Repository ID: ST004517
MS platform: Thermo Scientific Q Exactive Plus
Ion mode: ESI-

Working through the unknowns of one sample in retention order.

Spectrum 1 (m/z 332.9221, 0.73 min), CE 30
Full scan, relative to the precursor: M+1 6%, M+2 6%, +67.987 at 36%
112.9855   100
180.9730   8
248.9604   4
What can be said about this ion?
Reads as salt cluster ion (C5HO6F6NaK-).

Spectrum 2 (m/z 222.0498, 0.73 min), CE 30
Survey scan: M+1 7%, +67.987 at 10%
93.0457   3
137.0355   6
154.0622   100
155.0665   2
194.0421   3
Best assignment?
[M-H+HCOONa]- of C6H9N3O2, probably histidine, NC(Cc1c[nH]cn1)C(=O)O. Class: Carboxylic acids and derivatives. Another ion of the same compound would help confirm this.

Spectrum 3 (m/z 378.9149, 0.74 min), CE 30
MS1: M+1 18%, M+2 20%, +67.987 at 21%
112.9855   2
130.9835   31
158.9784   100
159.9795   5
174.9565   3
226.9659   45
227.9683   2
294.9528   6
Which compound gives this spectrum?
Likely inorganic or metal-containing ion.

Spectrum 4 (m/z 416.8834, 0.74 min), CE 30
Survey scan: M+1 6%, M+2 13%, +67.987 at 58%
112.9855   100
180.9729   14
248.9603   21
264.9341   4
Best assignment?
Reads as salt cluster ion (C6H6O12Na3K2-).

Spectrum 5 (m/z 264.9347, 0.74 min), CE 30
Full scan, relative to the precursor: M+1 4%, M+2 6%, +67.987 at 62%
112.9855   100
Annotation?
Reads as salt cluster ion (C4H4O8Na2K-).

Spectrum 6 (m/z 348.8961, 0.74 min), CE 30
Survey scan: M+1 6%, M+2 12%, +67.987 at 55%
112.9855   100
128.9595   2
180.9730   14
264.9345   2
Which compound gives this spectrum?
Reads as salt cluster ion (C5H3O8F3NaK2-).

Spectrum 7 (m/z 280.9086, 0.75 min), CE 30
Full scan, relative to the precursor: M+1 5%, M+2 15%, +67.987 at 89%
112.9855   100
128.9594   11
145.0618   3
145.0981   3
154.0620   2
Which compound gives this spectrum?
Reads as salt cluster ion (C4H4O8NaK2-).

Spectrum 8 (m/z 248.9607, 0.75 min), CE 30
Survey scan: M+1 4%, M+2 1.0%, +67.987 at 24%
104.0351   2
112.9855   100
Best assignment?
Likely inorganic or metal-containing ion. This scan alone may not settle the call.

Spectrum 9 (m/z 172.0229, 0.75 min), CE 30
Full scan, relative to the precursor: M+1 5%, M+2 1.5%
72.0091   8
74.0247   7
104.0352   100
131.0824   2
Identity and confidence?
No annotation.

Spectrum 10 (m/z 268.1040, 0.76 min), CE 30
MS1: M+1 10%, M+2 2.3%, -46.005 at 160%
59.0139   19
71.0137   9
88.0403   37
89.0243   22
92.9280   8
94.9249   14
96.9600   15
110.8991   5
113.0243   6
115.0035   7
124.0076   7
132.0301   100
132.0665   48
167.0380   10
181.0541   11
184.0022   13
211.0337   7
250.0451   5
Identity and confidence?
Assigned ions: 132.0665 C5H10NO3-, 132.0301 C4H6NO4-, 89.0243 C3H5O3-, 88.0403 C3H6NO2-, 71.0137 C3H3O2-, 59.0139 C2H3O2-. Ion formula probably C9H18NO8-.

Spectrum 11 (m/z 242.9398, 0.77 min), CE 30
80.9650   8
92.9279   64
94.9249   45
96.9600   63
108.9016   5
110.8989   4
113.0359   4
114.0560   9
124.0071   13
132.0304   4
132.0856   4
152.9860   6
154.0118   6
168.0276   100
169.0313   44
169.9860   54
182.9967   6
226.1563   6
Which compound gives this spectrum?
Likely inorganic or metal-containing ion. This scan alone may not settle the call.

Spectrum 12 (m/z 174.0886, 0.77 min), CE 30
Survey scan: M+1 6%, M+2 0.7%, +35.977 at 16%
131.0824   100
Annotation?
[M-H]- of C6H13N3O3, probably Citrulline, NC(=O)NCCCC(N)C(=O)O. Class: Carboxylic acids and derivatives.
Structure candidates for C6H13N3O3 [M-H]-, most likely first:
  75% Citrulline, NC(=O)NCCCC(N)C(=O)O
  25% not listed

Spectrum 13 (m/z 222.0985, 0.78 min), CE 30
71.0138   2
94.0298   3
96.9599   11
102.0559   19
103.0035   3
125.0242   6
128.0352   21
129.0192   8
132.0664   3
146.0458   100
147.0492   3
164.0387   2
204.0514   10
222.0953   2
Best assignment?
Main product ions: 146.0458 C5H8NO4-, 129.0192 C5H5O4-, 128.0352 C5H6NO3-, 125.0242 C6H5O3-, 102.0559 C4H8NO2-. Ion formula probably C8H16NO6-. The spectrum may be mixed.

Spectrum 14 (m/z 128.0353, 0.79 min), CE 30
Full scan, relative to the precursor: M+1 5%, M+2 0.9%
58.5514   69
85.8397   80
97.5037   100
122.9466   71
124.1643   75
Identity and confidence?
The ion is C5H6NO3-. This scan alone may not settle the call. Much of the strong signal is not assigned to this ion.

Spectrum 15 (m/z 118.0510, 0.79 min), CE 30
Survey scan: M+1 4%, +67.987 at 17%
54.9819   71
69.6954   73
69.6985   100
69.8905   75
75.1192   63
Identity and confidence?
The ion is C4H8NO3-. This scan alone may not settle the call. Much of the strong signal is not assigned to this ion.

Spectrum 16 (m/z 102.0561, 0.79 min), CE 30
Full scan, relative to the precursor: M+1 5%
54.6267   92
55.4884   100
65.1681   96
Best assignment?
The ion is C4H8NO2-. Possibly formed in the source. Much of the strong signal is not assigned to this ion.

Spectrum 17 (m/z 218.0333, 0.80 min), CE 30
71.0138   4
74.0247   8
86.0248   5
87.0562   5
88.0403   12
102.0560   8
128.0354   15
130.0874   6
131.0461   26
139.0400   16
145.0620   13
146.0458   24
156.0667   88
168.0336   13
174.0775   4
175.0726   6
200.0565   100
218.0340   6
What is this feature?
No confident match or formula.

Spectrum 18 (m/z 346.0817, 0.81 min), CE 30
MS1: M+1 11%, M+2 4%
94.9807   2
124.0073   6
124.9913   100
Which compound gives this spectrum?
Likely formula C8H17NO8S ([M+CH3COO]-, ion C10H20NO10S-). Another ion of the same compound would help confirm this.

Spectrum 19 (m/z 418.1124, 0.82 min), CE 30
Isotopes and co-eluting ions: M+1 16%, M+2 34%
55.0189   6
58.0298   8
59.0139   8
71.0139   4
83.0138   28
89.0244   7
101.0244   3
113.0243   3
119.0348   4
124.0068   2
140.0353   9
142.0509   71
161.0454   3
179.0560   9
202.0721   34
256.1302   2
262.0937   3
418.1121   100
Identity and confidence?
[M+Cl]- of C14H25NO11; probably Glycan Lacto-N-biose, CC(=O)NC1C(O)OC(CO)C(O)C1OC1OC(CO)C(O)C(O)C1O or a near isomer. Another ion of the same compound would help confirm this.

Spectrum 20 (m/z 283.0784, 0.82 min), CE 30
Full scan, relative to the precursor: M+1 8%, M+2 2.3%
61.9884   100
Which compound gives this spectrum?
Ion formula probably C8H15N2O9-. This scan alone may not settle the call.

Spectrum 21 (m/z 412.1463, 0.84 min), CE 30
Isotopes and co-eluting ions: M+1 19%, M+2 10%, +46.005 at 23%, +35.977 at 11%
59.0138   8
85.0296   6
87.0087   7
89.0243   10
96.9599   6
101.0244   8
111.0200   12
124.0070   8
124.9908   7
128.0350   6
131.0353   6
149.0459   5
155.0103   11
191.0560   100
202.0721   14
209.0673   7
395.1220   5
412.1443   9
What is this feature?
Ion formula probably C15H26NO12-.

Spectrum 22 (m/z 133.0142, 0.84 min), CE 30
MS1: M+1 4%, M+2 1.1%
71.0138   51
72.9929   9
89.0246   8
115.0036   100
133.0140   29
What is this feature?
Fragment formulas: 115.0036 C4H3O4-, 71.0138 C3H3O2-. [M-H]- of C4H6O5, probably Malic acid, O=C(O)CC(O)C(=O)O. Class: Hydroxy acids and derivatives.
Structure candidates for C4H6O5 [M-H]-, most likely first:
  83% Malic acid, O=C(O)CC(O)C(=O)O
  3% 2,3-dihydroxy-4-oxobutanoic acid, O=CC(O)C(O)C(=O)O
  14% not listed

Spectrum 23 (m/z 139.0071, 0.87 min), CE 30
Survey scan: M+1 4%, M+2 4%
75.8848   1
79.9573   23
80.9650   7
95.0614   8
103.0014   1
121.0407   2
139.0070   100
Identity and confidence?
[M-H]- of C3H8O4S, probably 3-hydroxypropane-1-sulfonic acid, O=S(=O)(O)CCCO. Class: Organic sulfonic acids and derivatives.
Structure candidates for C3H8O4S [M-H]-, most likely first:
  77% 3-hydroxypropane-1-sulfonic acid, O=S(=O)(O)CCCO
  23% not listed

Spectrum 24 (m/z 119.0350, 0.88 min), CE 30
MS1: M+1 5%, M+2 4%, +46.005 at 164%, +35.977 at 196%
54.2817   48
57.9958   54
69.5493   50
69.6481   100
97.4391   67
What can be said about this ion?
The ion is C4H7O4-. Possibly formed in the source. Much of the strong signal is not assigned to this ion.

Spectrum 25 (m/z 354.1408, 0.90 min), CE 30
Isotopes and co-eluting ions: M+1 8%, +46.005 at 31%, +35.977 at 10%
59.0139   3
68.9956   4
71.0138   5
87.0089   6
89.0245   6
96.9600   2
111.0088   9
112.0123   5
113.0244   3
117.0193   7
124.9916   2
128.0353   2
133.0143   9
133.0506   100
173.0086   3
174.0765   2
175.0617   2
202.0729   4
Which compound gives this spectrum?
No annotation.
